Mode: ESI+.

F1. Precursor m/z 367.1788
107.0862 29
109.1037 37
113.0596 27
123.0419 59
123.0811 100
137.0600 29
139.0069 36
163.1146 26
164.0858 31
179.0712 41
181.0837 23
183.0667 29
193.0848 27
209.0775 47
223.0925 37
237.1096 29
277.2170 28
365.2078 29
Low-mass fragments fit 123.0811 C8H11O+, 107.0862 C8H11+. tR 6.8 min.

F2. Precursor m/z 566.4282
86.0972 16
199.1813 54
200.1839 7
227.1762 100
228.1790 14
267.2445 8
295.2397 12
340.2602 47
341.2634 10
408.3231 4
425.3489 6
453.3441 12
[M+H]+ of C30H55N5O5; a weak lead is Viscumamide, CCC(C)C1NC(=O)C(CC(C)C)NC(=O)C(C(C)CC)NC(=O)C(CC(C)C)NC(=O)C(CC(C)C)NC1=O or something close to it. (p = 0.52). tR 7.2 min.
Chance of each structure for C30H55N5O5 [M+H]+: CC(C)CC1NC(=O)C(CC(C)C)NC(=O)C(CC(C)C)NC(=O)C(CC(C)C)NC(=O)C(CC(C)C)NC1=O (0.19); Viscumamide, CCC(C)C1NC(=O)C(CC(C)C)NC(=O)C(C(C)CC)NC(=O)C(CC(C)C)NC(=O)C(CC(C)C)NC1=O (0.13); Clavatustide C, CCC(C)C1NC(=O)C(CC(C)C)NC(=O)C(CC(C)C)NC(=O)C(CC(C)C)NC(=O)C(C(C)CC)NC1=O (0.07); Cyclo-(L-Ile-Leu-Leu-Leu-Leu), CCC(C)C1NC(=O)C(CC(C)C)NC(=O)C(CC(C)C)NC(=O)C(CC(C)C)NC(=O)C(CC(C)C)NC1=O (0.07); other (0.54)

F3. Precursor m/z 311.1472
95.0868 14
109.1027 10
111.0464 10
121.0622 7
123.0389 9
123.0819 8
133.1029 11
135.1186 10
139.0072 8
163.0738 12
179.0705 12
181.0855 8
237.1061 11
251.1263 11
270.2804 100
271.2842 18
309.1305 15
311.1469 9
Neutral losses: C2H4O2 to 251.1263. Best ion formula, uncertain: C14H24NaO6+. The call may need more than this one scan. Some main peaks are unassigned, so the spectrum may be mixed. tR 8.5 min.

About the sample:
Study organism: Homo sapiens
Acquired on: maXis
Method: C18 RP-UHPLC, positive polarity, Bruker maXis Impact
Extract: ethanol
Material: CIAO_food_mix
Title: CIAO C18-LC-MS/MS Positive Polarity
Keywords: fecal, plasma, food
MassIVE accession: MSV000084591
